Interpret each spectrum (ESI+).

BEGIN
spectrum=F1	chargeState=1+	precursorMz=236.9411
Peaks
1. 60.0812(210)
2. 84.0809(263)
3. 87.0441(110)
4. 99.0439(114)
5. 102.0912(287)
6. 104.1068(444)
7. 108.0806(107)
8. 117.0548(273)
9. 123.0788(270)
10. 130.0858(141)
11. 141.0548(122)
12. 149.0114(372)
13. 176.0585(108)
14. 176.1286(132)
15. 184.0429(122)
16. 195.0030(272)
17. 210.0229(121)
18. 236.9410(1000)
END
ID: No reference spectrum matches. No confident formula. RT = 0.2 min

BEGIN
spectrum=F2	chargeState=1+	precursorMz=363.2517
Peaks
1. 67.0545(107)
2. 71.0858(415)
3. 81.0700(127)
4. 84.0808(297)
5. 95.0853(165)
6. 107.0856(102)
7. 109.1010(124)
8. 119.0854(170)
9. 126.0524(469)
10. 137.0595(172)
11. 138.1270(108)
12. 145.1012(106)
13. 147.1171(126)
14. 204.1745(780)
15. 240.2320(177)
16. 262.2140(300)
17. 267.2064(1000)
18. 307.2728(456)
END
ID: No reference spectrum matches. No confident formula. By mass alone: 147.1171 C11H15+, 138.1270 C9H16N+, 119.0854 C9H11+, 109.1010 C8H13+, 95.0853 C7H11+, 84.0808 C5H10N+, 81.0700 C6H9+, 71.0858 C5H11+. RT = 4.9 min

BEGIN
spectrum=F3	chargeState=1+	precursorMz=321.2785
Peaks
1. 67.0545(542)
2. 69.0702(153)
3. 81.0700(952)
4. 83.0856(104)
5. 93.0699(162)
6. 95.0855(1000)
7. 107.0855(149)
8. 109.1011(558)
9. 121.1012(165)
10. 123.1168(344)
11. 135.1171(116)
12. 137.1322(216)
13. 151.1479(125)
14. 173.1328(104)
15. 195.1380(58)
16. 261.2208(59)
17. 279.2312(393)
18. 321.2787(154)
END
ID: Tentatively the lipid FA 20:2;O methyl ester (C21H38O3, [M+H-H2O]+). RT = 6.0 min

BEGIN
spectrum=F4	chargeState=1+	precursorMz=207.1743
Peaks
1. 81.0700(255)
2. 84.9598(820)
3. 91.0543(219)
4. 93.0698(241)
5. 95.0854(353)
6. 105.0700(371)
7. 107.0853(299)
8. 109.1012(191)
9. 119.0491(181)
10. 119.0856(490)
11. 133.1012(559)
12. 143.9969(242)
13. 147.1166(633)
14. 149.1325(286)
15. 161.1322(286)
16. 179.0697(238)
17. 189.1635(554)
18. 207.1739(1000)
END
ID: Ion C14H23O+, likely [M+H]+ of C14H22O; structure open. RT = 4.3 min

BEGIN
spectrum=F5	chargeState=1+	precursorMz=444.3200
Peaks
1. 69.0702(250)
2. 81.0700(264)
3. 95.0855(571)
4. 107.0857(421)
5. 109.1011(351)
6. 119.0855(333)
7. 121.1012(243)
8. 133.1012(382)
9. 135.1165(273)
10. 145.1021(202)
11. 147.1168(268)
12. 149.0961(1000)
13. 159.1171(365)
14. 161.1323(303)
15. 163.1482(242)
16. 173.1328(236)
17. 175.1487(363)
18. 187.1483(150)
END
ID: Tentative composition C28H43O4+. What was isolated is the M+1 isotope of that ion. RT = 5.9 min

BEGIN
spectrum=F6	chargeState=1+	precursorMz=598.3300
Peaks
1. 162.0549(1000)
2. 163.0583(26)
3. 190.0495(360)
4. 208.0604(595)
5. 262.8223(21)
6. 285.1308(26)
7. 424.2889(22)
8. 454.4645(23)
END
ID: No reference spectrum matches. Tentative formulas, best first: C33H48N3O5S+, score 0.20. RT = 5.4 min

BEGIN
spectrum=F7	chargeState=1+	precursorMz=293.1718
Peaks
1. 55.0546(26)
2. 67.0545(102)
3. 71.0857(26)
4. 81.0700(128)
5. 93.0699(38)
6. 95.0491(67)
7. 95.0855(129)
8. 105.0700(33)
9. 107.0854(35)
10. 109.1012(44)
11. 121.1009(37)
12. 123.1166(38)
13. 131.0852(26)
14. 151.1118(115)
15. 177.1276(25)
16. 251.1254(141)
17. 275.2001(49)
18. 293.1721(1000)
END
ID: Ion C15H26NaO4+, likely [M+Na]+ of C15H26O4; structure open. RT = 5.8 min

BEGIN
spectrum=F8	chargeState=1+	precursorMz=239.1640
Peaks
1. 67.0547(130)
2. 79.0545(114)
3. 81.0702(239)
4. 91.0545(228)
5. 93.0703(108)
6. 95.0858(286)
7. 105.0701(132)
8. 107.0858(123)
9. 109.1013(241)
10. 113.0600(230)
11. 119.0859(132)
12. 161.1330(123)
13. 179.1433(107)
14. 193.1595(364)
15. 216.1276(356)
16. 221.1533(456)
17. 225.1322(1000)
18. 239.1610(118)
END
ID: Ion C14H23O3+, likely [M+H]+ of C14H22O3; structure open. RT = 5.3 min.
Ranked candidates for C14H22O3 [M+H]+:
- 3,4-Dimethyl-5-pentyl-2-furanpropanoic acid, CCCCCc1oc(CCC(=O)O)c(C)c1C (43%)
- something else (57%)

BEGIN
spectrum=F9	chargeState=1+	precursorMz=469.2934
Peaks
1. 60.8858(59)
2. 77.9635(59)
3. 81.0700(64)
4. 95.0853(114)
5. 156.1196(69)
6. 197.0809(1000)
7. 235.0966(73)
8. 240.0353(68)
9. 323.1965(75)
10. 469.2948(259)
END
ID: Tentative composition C29H41O5+. RT = 7.7 min

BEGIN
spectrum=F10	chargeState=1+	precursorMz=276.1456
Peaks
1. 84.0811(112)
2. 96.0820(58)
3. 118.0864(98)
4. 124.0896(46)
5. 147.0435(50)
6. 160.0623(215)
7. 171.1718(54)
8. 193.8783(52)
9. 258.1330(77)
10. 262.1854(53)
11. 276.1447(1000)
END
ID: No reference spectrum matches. No confident formula. Neutral losses: C6H12O6 to 96.0820. By mass alone: 118.0864 C5H12NO2+, 84.0811 C5H10N+. RT = 0.9 min

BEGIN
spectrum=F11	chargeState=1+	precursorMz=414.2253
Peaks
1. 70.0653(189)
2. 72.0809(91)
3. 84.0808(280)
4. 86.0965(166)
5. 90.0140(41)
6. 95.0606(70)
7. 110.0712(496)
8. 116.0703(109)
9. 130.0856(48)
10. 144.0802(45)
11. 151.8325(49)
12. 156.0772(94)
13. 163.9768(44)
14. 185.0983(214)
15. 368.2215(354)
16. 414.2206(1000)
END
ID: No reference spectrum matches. No confident formula. Neutral losses: CH2O2 to 368.2215. By mass alone: 144.0802 C10H10N+, 116.0703 C5H10NO2+, 110.0712 C5H8N3+, 95.0606 C5H7N2+, 86.0965 C5H12N+, 84.0808 C5H10N+, 72.0809 C4H10N+, 70.0653 C4H8N+. RT = 2.5 min

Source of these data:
Source: Mus musculus
Mass spectrometer: Q Exactive
Preparation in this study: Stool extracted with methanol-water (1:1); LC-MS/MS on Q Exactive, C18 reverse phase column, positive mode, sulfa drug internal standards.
Run details: treatment: MV; time: post stress; sleep: sleep deprivation; extract: methanol-water (1:1); strain: C57BL/6N; material: stool; latitude and longitude as deposited: 42.06 N, 87.67 W; method: C18 reverse phase, positive mode, Q Exactive
Project: ONR Primary - Stool
Keywords: sleep, GNPS, ONR, Stool, Metabolomics
